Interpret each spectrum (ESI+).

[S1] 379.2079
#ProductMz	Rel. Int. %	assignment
79.055	13.43	C6H7+
81.071	25.85	C6H9+
83.050	33.94	C5H7O+
85.065	18.76	C5H9O+
91.055	8.97	C7H7+
93.070	21.86	C7H9+
95.050	22.62	C6H7O+
95.086	29.71	C7H11+
97.065	20.48	C6H9O+
99.044	42.50	C5H7O2+
99.081	9.61	C6H11O+
101.060	100.00	C5H9O2+
105.070	9.38	C8H9+
107.086	22.27	C8H11+
109.065	20.70	C7H9O+
109.101	18.63	C8H13+
111.081	12.55	C7H11O+
113.060	9.71	C6H9O2+
119.086	11.73	C9H11+
121.101	13.55
123.081	18.43
123.117	9.38	C9H15+
125.060	11.10	C7H9O2+
125.096	11.51	C8H13O+
127.076	12.16	C7H11O2+
133.102	11.22
135.081	8.61
135.116	12.83	C10H15+
137.096	10.03	C9H13O+
139.075	8.12	C8H11O2+
141.091	8.99	C8H13O2+
145.101	8.08	C11H13+
147.117	9.90	C11H15+
149.097	9.27	C10H13O+
153.091	8.00	C9H13O2+
379.208	43.04	C19H32NaO6+ (precursor)
Which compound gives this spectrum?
Ion formula probably C19H32NaO6+. This ion alone may not settle the call. Confidence 0.60. Observed at 9.5 min.

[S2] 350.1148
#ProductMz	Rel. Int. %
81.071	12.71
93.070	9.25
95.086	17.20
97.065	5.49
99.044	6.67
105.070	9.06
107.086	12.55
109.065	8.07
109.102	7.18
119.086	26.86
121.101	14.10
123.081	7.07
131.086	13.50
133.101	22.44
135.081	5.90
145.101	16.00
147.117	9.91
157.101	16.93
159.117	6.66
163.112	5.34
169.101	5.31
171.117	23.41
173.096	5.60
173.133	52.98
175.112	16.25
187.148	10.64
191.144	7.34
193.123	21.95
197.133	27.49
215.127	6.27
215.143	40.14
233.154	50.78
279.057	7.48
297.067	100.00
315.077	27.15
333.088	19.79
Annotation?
Ion formula probably C15H27BrNO3+. What was isolated is the M+2 isotope of that ion. Confidence 0.54. Observed at 9.4 min.

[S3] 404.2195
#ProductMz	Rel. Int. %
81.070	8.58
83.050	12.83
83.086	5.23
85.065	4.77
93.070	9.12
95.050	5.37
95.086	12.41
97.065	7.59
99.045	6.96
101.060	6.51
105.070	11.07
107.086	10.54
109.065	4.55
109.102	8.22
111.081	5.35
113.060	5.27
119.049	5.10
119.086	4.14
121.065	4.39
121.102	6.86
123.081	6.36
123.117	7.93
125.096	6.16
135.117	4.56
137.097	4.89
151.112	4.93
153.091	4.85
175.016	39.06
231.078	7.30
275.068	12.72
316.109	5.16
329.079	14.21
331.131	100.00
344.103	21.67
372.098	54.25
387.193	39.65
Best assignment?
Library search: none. Formula: undetermined. Precursor loses NH3 to 387.193. Fragments with one fitting formula: 125.096 C8H13O+, 123.117 C9H15+, 113.060 C6H9O2+, 111.081 C7H11O+, 109.102 C8H13+, 107.086 C8H11+, 105.070 C8H9+, 101.060 C5H9O2+, 99.045 C5H7O2+, 97.065 C6H9O+, 95.086 C7H11+, 95.050 C6H7O+, 93.070 C7H9+, 83.050 C5H7O+, 81.070 C6H9+. Observed at 9.6 min.

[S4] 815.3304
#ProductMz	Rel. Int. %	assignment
95.086	2.04
135.081	2.04
193.085	2.01
195.063	56.30	C8H12NaO4+
213.074	13.28	C8H14NaO5+
281.100	100.00	C12H18NaO6+
299.110	16.28	C12H20NaO7+
367.137	45.70	C16H24NaO8+
367.182	2.58
385.147	11.58	C16H26NaO9+
453.174	26.27	C20H30NaO10+
471.184	12.28	C20H32NaO11+
539.211	14.32	C24H36NaO12+
557.219	6.80
625.243	6.86
643.258	4.08	C28H44NaO15+ loss of C8H12O4
711.280	3.58
729.297	3.11
815.331	74.76	C36H56NaO19+ (precursor)
What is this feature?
Likely CC(O)CC(=O)OC(C)CC(=O)OC(C)CC(=O)OC(C)CC(=O)OC(C)CC(=O)OC(C)CC(=O)OC(C)CC(=O)OC(C)CC(=O)OC(C)CC(=O)O (C36H56O19, [M+Na]+). Class: Carboxylic acids and derivatives. Confidence 0.79. Observed at 9.6 min.
Chance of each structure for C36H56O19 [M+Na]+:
CC(O)CC(=O)OC(C)CC(=O)OC(C)CC(=O)OC(C)CC(=O)OC(C)CC(=O)OC(C)CC(=O)OC(C)CC(=O)OC(C)CC(=O)OC(C)CC(=O)O 79%
none of these 21%

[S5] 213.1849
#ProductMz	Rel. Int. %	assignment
79.055	13.20	C6H7+ loss of C7H18O2
81.071	76.17	C6H9+ loss of C7H16O2
83.050	7.20	C5H7O+ loss of C8H18O
83.086	23.69	C6H11+ loss of C7H14O2
85.065	15.33	C5H9O+ loss of C8H16O
88.076	10.91
93.070	38.55	C7H9+ loss of C6H16O2
95.050	6.83	C6H7O+ loss of C7H18O
95.086	100.00	C7H11+ loss of C6H14O2
97.065	14.06	C6H9O+ loss of C7H16O
97.102	12.49	C7H13+ loss of C6H12O2
99.045	8.08	C5H7O2+ loss of C8H18
99.081	15.08	C6H11O+ loss of C7H14O
107.086	46.51	C8H11+ loss of C5H14O2
109.065	7.79	C7H9O+ loss of C6H16O
109.102	46.70	C8H13+ loss of C5H12O2
111.081	11.53	C7H11O+ loss of C6H14O
113.060	7.17	C6H9O2+ loss of C7H16
113.097	10.06	C7H13O+ loss of C6H12O
121.101	64.01
123.117	16.04	C9H15+ loss of C4H10O2
125.096	10.50	C8H13O+ loss of C5H12O
135.117	36.13	C10H15+ loss of C3H10O2
137.133	17.59	C10H17+ loss of C3H8O2
139.112	7.07	C9H15O+ loss of C4H10O
149.096	11.71
149.133	15.71	C11H17+ loss of C2H8O2
153.091	13.84
167.107	9.38
177.091	7.86
177.128	10.34
177.164	48.14	C13H21+ loss of 2 H2O
195.101	10.34
195.138	14.17
195.174	12.05	C13H23O+ loss of H2O
213.185	87.70	C13H25O2+ (precursor)
What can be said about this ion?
Likely formula C13H24O2 ([M+H]+, ion C13H25O2+). Confidence 0.86. Observed at 9.5 min.

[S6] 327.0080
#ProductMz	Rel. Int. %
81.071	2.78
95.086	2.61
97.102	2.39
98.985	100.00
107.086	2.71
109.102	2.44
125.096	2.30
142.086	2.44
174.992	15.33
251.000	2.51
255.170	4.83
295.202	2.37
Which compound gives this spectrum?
Ion formula probably C9H19Cl3O4P+. Observed at 9.4 min.

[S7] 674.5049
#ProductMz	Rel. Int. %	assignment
79.055	2.37
81.071	4.09	C6H9+
83.050	2.16
87.045	4.07	C4H7O2+
89.060	5.92	C4H9O2+
93.071	3.11
95.050	2.83
95.086	2.94
97.065	5.47	C6H9O+
99.045	2.28
99.081	4.88	C6H11O+
101.097	4.55	C6H13O+
107.086	4.20	C8H11+
109.065	2.50
109.102	2.72
111.081	2.72
115.076	15.92	C6H11O2+
117.091	100.00	C6H13O2+
119.049	2.78
121.065	2.10
121.102	2.40
123.081	2.27
133.086	4.16
135.081	2.04
145.102	2.49
163.075	2.39
175.133	41.31	C9H19O3+
233.175	14.81	C12H25O4+
288.290	4.99	C17H38NO2+
291.218	2.82
447.350	2.37
Which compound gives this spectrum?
Tentatively PPG (11), CC(O)COC(C)COC(C)COC(C)COC(C)COC(C)COC(C)COC(C)COC(C)COC(C)COC(C)CO (C33H68O12, [M+NH4]+). Confidence 0.68. Observed at 9.5 min.
Chance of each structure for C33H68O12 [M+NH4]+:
PPG (11), CC(O)COC(C)COC(C)COC(C)COC(C)COC(C)COC(C)COC(C)COC(C)COC(C)COC(C)CO 68%
none of these 32%

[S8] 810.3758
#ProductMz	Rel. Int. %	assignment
87.045	17.40	C4H7O2+
155.070	100.00	C8H11O3+
173.081	11.55	C8H13O4+
191.091	3.69
241.107	14.23	C12H17O5+
259.118	18.63	C12H19O6+
277.128	3.31
327.144	2.28
345.154	13.85	C16H25O8+
363.165	3.30
431.191	3.73
Best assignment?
Likely CC(O)CC(=O)OC(C)CC(=O)OC(C)CC(=O)OC(C)CC(=O)OC(C)CC(=O)OC(C)CC(=O)OC(C)CC(=O)OC(C)CC(=O)OC(C)CC(=O)O (C36H56O19, [M+NH4]+). Class: Carboxylic acids and derivatives. Confidence 0.75. Observed at 9.6 min.
Chance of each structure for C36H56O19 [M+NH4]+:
CC(O)CC(=O)OC(C)CC(=O)OC(C)CC(=O)OC(C)CC(=O)OC(C)CC(=O)OC(C)CC(=O)OC(C)CC(=O)OC(C)CC(=O)OC(C)CC(=O)O 75%
none of these 25%

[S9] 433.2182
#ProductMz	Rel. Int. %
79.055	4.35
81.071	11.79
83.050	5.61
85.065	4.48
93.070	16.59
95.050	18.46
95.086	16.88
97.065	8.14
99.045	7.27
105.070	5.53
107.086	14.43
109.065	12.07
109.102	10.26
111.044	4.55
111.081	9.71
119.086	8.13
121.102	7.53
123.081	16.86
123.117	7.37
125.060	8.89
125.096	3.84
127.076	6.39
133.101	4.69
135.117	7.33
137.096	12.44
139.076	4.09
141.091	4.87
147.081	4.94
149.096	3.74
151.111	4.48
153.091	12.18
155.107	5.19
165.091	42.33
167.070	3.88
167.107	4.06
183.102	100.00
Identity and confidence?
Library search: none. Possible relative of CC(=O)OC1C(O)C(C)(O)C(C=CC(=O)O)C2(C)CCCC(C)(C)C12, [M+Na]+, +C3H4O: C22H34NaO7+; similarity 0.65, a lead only. Formula: undetermined. Fragments with one fitting formula: 155.107 C9H15O2+, 137.096 C9H13O+, 135.117 C10H15+, 127.076 C7H11O2+, 125.060 C7H9O2+, 123.117 C9H15+, 119.086 C9H11+, 111.081 C7H11O+, 109.102 C8H13+, 109.065 C7H9O+, 107.086 C8H11+, 105.070 C8H9+, 99.045 C5H7O2+, 97.065 C6H9O+, 95.086 C7H11+, 95.050 C6H7O+, 93.070 C7H9+, 83.050 C5H7O+. Observed at 9.6 min.

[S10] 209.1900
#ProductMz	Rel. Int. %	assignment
79.055	11.97	C6H7+ loss of C8H18O
81.071	29.03	C6H9+ loss of C8H16O
83.050	11.36	C5H7O+ loss of C9H18
83.086	23.12	C6H11+ loss of C8H14O
84.960	19.03
85.102	11.83	C6H13+ loss of C8H12O
93.070	33.72	C7H9+ loss of C7H16O
95.050	12.02	C6H7O+ loss of C8H18
95.086	62.11	C7H11+ loss of C7H14O
97.065	15.56	C6H9O+ loss of C8H16
99.045	11.36
107.086	52.78	C8H11+ loss of C6H14O
109.065	12.66	C7H9O+ loss of C7H16
109.102	38.18	C8H13+ loss of C6H12O
111.081	17.42	C7H11O+ loss of C7H14
121.065	11.54
121.101	42.99
123.081	11.32
123.117	14.11	C9H15+ loss of C5H10O
125.096	38.65	C8H13O+ loss of C6H12
133.101	17.46
135.081	14.27
135.117	56.93	C10H15+ loss of C4H10O
145.101	12.38
147.117	12.88	C11H15+ loss of C3H10O
149.096	19.46
149.132	22.18	C11H17+ loss of C3H8O
151.112	14.45	C10H15O+ loss of C4H10
153.127	58.25	C10H17O+ loss of C4H8
163.111	16.31
163.148	13.96	C12H19+ loss of C2H6O
173.132	11.65
191.107	16.78
191.143	23.05
191.180	18.62	C14H23+ loss of H2O
209.190	100.00	C14H25O+ (precursor)
Best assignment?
Ion formula C14H25O+; adduct and structure open. Confidence 1.00. Observed at 9.5 min.
Chance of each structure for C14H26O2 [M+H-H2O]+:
2,4,7,9-Tetramethyl-5-decyne-4,7-diol, CC(C)CC(C)(O)C#CC(C)(O)CC(C)C 30%
none of these 70%

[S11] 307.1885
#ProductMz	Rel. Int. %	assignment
81.071	6.56	C6H9+
85.065	2.57	C5H9O+
89.060	3.09
93.070	5.07	C7H9+
95.049	2.94	C6H7O+
95.086	9.44	C7H11+
97.065	3.47	C6H9O+
105.034	12.76	C7H5O+
105.070	3.89	C8H9+
107.086	8.13	C8H11+
109.065	4.48	C7H9O+ loss of C9H19NaO3
109.102	7.23	C8H13+ loss of C8H15NaO4
119.086	3.31	C9H11+ loss of C7H17NaO4
121.102	6.51
123.081	4.85
123.117	4.05	C9H15+ loss of C7H13NaO4
125.096	3.55	C8H13O+ loss of C8H15NaO3
133.101	3.41
135.081	3.44
135.117	4.48	C10H15+ loss of C6H13NaO4
137.096	4.43	C9H13O+ loss of C7H15NaO3
145.102	3.40	C11H13+ loss of C5H15NaO4
147.117	3.81	C11H15+ loss of C5H13NaO4
149.096	2.47	C10H13O+ loss of C6H15NaO3
151.112	2.41	C10H15O+ loss of C6H13NaO3
159.117	3.33	C12H15+ loss of C4H13NaO4
169.101	2.68	C13H13+ loss of C3H15NaO4
171.116	3.67	C13H15+ loss of C3H13NaO4
215.107	6.38
243.102	12.42
247.169	2.77	C16H23O2+ loss of H5NaO2
249.183	5.72	C14H26NaO2+ loss of C2H2O2
271.169	3.49
289.180	7.92
289.217	7.09
307.188	100.00	C16H28NaO4+ (precursor)
Best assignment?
Ion formula probably C16H28NaO4+. This ion alone may not settle the call. Confidence 0.86. Observed at 9.5 min.

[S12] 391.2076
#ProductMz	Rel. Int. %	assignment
79.055	5.77	C6H7+
81.070	9.81	C6H9+
82.042	7.28
83.050	9.16	C5H7O+
93.070	13.33	C7H9+
95.050	8.28	C6H7O+
95.086	10.10	C7H11+
97.065	6.90	C6H9O+
98.037	3.27
99.044	16.08	C5H7O2+
105.071	3.32
107.086	28.47	C8H11+
108.094	8.09
109.065	7.84	C7H9O+
109.102	16.89	C8H13+
111.044	3.80
111.081	3.63
113.060	3.59
121.101	4.68
123.081	5.78
123.117	5.37	C9H15+
124.052	3.73
125.096	8.45	C8H13O+
135.081	3.69
135.117	9.30	C10H15+
137.096	4.63	C9H13O+
139.076	3.30
141.091	3.63
142.063	7.17
143.070	3.41
149.023	100.00	C8H5O3+
151.112	9.59	C10H15O+
153.091	4.76	C9H13O2+
153.127	3.33
167.034	7.16	C8H7O4+
391.207	6.56	C17H31N2O8+ (precursor)
Which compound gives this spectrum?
Ion formula probably C17H31N2O8+. The call may need more than this one scan. Confidence 0.52. Observed at 9.6 min.

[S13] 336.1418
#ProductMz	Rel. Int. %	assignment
81.070	6.67	C6H9+
95.086	4.78	C7H11+
97.066	2.82
99.045	3.07
105.032	4.03	C5H6NaO+
107.086	3.34
109.102	3.38
111.081	2.85
113.060	2.72
121.102	3.16
123.081	3.35
123.117	4.65	C9H15+
124.112	4.54	C8H14N+
136.053	14.93	C8H8O2+•
149.094	31.10	C8H14NaO+ loss of C7H9NO5
161.095	3.48
162.102	5.88
163.113	3.21
175.110	40.82	C10H16NaO+ loss of C5H7NO5
189.089	10.56	C10H14NaO2+ loss of C5H9NO4
189.126	3.46
190.097	16.02
191.069	3.76
201.127	3.06
203.104	22.02	C11H16NaO2+ loss of C4H7NO4
216.149	9.38
217.084	100.00	C11H14NaO3+ loss of C4H9NO3
217.121	6.95
221.154	4.37	C14H21O2+ loss of CH2NNaO4
232.143	10.92
247.131	13.95	C13H20NaO3+ loss of C2H3NO3
260.138	35.84	C14H21NaO3+•
265.181	4.02
273.184	4.82
300.268	4.28
319.192	3.81
Best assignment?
Likely formula C15H23NO6 ([M+Na]+, ion C15H23NNaO6+). A better scan would help confirm this. Confidence 0.76. Observed at 9.4 min.

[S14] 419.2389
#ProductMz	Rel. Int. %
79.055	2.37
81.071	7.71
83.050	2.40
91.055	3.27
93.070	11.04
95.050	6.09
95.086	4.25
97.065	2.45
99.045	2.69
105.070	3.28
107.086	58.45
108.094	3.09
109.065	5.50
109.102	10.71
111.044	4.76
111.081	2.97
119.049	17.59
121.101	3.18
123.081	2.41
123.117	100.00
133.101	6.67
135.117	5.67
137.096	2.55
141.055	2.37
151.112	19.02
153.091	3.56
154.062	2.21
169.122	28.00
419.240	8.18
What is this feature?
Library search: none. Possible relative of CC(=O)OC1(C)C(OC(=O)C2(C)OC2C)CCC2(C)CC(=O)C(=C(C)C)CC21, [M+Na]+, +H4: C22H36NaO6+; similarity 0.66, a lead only. Formula: undetermined. Fragments with one fitting formula: 169.122 C10H17O2+, 151.112 C10H15O+, 135.117 C10H15+, 123.117 C9H15+, 109.102 C8H13+, 109.065 C7H9O+, 107.086 C8H11+, 95.050 C6H7O+, 93.070 C7H9+, 81.071 C6H9+. Observed at 9.5 min.

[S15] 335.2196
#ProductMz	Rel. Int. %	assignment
79.055	2.76	C6H7+
81.070	6.78	C6H9+
85.065	4.37	C5H9O+
93.070	6.21	C7H9+
95.050	3.18	C6H7O+
95.086	8.31	C7H11+
97.065	3.56	C6H9O+
99.044	3.32	C5H7O2+
105.070	4.85	C8H9+
107.086	9.75	C8H11+
109.065	4.14	C7H9O+
109.102	10.49	C8H13+
111.081	3.58	C7H11O+
119.086	6.37	C9H11+
121.101	6.20
123.081	4.77
123.117	3.47	C9H15+
125.096	3.00	C8H13O+
133.102	4.34
135.081	3.00
135.117	4.68	C10H15+
137.096	3.96	C9H13O+ loss of C9H19NaO3
145.101	3.09	C11H13+ loss of C7H19NaO4
147.117	4.50	C11H15+ loss of C7H17NaO4
149.096	2.65	C10H13O+ loss of C8H19NaO3
149.133	2.66	C11H17+ loss of C7H15NaO4
151.112	3.97	C10H15O+ loss of C8H17NaO3
153.091	2.70	C9H13O2+ loss of C9H19NaO2
159.117	3.12	C12H15+ loss of C6H17NaO4
161.133	3.53	C12H17+ loss of C6H15NaO4
173.133	2.74	C13H17+ loss of C5H15NaO4
247.203	12.32	C15H28NaO+ loss of C3H4O3
273.218	3.05
299.201	3.11
317.210	17.71	C18H30NaO3+ loss of H2O
335.219	100.00	C18H32NaO4+ (precursor)
Annotation?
Likely formula C18H32O4 ([M+Na]+, ion C18H32NaO4+). Confidence 0.77. Observed at 9.6 min.

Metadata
Source given for the study: Lingulodinium
MS platform: Q Exactive
Setting: coastal pier, red tide bloom
Material: sea spray aerosol (PPL extracted)
Method: positive mode
Title: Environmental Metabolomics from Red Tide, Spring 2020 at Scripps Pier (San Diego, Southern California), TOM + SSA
